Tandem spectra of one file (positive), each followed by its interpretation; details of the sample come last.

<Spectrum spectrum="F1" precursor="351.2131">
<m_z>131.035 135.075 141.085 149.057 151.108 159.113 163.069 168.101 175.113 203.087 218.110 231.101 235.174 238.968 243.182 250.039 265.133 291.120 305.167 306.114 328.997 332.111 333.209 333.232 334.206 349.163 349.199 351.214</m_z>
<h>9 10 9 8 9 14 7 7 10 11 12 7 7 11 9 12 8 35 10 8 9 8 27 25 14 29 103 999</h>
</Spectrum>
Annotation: Best ion formula, uncertain: C18H32NaO5+. A better scan would help confirm this. Eluted at 3.2 min.

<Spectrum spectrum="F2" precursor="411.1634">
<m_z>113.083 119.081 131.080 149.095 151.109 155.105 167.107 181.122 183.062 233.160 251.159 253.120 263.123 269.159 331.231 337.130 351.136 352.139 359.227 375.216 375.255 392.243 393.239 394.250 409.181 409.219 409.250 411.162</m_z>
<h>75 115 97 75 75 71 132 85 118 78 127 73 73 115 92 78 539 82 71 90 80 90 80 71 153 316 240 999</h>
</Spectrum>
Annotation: Best ion formula, uncertain: C18H28NaO9+. A better scan would help confirm this. Eluted at 3.3 min.

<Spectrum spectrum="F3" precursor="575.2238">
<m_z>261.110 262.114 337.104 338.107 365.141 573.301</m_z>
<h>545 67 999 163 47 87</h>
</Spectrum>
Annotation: Best ion formula, uncertain: C31H36NaO9+. Eluted at 3.5 min.

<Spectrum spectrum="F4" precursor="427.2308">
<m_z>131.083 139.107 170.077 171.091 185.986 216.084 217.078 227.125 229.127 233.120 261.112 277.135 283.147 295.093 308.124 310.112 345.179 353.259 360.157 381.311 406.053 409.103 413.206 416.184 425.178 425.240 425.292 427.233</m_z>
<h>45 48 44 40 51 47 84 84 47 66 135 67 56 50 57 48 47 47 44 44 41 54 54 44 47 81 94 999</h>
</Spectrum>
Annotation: The ion is C20H36NaO8+. Another ion of the same compound would help confirm this. Eluted at 3.4 min.

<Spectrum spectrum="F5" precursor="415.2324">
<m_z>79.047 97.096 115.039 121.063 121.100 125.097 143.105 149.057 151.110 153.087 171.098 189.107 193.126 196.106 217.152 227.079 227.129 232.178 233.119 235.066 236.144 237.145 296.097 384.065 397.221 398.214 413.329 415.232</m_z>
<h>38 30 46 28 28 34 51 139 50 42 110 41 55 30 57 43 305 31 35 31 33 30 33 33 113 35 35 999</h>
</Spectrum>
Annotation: The ion is C21H35O8+. A better scan would help confirm this. Eluted at 3.5 min.

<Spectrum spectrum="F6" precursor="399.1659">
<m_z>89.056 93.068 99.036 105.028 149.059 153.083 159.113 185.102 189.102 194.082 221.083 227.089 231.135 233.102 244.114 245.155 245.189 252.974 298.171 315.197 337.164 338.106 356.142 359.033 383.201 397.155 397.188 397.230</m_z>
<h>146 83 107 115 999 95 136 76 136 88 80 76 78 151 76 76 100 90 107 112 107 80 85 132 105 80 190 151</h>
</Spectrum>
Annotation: The ion is C19H27O9+. A better scan would help confirm this. Eluted at 3.3 min.

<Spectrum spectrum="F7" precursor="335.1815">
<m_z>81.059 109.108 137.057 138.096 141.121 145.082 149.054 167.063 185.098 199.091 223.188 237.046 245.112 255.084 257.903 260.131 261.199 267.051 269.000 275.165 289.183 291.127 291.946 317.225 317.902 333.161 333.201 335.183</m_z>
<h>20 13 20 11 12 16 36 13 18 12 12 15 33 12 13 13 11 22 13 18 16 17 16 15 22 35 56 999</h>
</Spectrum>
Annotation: Best ion formula, uncertain: C17H28NaO5+. Another ion of the same compound would help confirm this. Eluted at 3.3 min.

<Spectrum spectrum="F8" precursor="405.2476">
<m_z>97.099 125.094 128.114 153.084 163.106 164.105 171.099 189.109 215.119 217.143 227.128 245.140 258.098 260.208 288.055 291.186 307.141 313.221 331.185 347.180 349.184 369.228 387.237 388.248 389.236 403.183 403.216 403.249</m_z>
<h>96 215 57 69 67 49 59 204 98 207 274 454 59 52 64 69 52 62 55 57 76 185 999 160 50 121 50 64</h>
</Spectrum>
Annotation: Best ion formula, uncertain: C20H37O8+. Eluted at 3.4 min.
Peaks: 125.094 C8H13O+ | 217.143 C11H21O4+ (loss of C9H16O4) | 227.128 C12H19O4+ (loss of C8H18O4) | 307.141 C13H23O8+ (loss of C7H14) | 349.184 C16H29O8+ (loss of C4H8) | 369.228 C20H33O6+ (loss of 2 H2O) | 387.237 C20H35O7+ (loss of H2O)

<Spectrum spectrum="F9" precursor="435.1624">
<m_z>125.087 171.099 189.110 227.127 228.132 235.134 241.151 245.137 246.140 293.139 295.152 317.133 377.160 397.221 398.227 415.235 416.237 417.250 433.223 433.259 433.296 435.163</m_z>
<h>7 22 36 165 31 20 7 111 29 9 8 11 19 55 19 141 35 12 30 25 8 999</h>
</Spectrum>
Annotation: Best ion formula, uncertain: C20H28NaO9+. A better scan would help confirm this. Eluted at 3.5 min.
Peaks: 171.099 C7H16NaO3+ | 189.110 C9H17O4+ | 235.134 C14H19O3+ | 293.139 C16H21O5+ (loss of C4H7NaO4) | 317.133 C16H22NaO5+ (loss of C4H6O4) | 377.160 C20H25O7+ (loss of H3NaO2) | 435.163 C20H28NaO9+ (precursor)

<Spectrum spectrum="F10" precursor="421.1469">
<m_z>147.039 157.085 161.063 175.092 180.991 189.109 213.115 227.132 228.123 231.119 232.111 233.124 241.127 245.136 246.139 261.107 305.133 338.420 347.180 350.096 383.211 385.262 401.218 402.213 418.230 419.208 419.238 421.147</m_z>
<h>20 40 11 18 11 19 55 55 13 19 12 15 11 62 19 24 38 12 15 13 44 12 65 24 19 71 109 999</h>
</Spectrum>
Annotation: The ion is C19H26NaO9+. Another ion of the same compound would help confirm this. Eluted at 3.3 min.

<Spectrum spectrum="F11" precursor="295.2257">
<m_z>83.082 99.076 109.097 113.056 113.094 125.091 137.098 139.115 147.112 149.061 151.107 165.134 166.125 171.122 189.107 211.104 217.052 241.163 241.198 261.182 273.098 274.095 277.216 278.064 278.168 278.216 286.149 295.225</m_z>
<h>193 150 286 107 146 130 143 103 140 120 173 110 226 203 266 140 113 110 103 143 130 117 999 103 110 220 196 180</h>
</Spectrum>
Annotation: Best ion formula, uncertain: C18H31O3+. Much of the strong signal is not assigned to this ion. Eluted at 3.4 min.

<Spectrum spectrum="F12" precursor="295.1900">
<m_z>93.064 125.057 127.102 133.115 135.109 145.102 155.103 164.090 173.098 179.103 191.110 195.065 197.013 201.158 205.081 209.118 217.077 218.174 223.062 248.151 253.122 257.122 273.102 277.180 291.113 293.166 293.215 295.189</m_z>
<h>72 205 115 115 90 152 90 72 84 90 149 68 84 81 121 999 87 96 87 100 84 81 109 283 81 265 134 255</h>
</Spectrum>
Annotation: Best ion formula, uncertain: C17H27O4+. Eluted at 3.3 min.
Peaks: 145.102 C11H13+ (loss of C6H14O4) | 195.065 C10H11O4+ (loss of C7H16) | 209.118 C12H17O3+ (loss of C5H10O) | 277.180 C17H25O3+ (loss of H2O) | 295.189 C17H27O4+ (precursor)

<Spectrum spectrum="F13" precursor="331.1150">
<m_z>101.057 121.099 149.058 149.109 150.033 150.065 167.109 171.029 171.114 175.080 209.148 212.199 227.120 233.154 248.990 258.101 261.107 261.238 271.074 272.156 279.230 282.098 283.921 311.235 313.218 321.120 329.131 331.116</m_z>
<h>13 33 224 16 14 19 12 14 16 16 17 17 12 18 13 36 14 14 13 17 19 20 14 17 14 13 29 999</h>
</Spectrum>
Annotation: Best ion formula, uncertain: C16H20NaO6+. Eluted at 3.5 min.
Peaks: 171.029 C7H7O5+ (loss of C9H13NaO) | 261.107 C13H18NaO4+ (loss of C3H2O2) | 331.116 C16H20NaO6+ (precursor)

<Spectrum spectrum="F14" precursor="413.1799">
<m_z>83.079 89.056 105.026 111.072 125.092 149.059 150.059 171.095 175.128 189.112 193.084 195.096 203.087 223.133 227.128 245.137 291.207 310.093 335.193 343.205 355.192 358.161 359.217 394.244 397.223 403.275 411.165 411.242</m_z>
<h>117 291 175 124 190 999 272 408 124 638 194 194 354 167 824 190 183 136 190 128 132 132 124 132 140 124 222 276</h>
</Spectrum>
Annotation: Best ion formula, uncertain: C20H29O9+. A better scan would help confirm this. Eluted at 3.5 min.

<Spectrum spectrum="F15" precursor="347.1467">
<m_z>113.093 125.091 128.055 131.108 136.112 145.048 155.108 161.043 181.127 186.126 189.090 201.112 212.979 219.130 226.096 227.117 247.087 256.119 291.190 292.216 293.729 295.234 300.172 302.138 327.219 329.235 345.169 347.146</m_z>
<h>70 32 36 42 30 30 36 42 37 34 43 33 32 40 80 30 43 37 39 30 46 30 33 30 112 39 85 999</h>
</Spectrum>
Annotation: Low-mass fragments fit 136.112 C9H14N+, 131.108 C7H15O2+. Eluted at 3.4 min.

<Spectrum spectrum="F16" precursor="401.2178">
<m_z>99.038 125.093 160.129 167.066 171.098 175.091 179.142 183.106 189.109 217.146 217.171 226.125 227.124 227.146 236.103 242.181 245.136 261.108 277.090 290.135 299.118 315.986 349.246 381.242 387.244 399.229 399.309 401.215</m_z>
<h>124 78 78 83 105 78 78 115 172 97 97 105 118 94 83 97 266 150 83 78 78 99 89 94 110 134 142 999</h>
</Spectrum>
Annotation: Best ion formula, uncertain: C20H33O8+. Another ion of the same compound would help confirm this. Eluted at 3.3 min.

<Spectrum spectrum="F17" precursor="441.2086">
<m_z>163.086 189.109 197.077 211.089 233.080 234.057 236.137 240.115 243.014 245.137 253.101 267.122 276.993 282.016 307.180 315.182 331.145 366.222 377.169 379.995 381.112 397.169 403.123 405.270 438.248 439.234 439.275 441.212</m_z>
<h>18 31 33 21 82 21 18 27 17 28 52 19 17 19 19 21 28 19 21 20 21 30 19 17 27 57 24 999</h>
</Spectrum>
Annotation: The ion is C20H34NaO9+. A better scan would help confirm this. Eluted at 3.3 min.

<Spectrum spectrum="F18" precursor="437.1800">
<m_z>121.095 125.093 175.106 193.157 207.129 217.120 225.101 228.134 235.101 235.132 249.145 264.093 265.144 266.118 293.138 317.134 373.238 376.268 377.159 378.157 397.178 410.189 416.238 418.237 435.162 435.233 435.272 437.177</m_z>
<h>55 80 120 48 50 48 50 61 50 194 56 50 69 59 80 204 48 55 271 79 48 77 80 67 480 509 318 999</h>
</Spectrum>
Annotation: Best ion formula, uncertain: C20H30NaO9+. A better scan would help confirm this. Eluted at 3.5 min.

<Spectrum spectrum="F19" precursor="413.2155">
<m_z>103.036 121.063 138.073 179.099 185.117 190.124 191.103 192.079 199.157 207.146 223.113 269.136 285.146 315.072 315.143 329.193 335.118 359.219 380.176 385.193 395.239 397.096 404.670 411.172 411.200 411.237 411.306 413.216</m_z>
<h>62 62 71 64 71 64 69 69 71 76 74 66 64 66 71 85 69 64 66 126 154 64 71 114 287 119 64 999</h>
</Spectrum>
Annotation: The ion is C19H34NaO8+. Another ion of the same compound would help confirm this. Eluted at 3.3 min.

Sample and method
Species: Homo sapiens
Acquired on: maXis
Run details: material: skin; clinical group: healthy
Data set: DrugMetabolism
MassIVE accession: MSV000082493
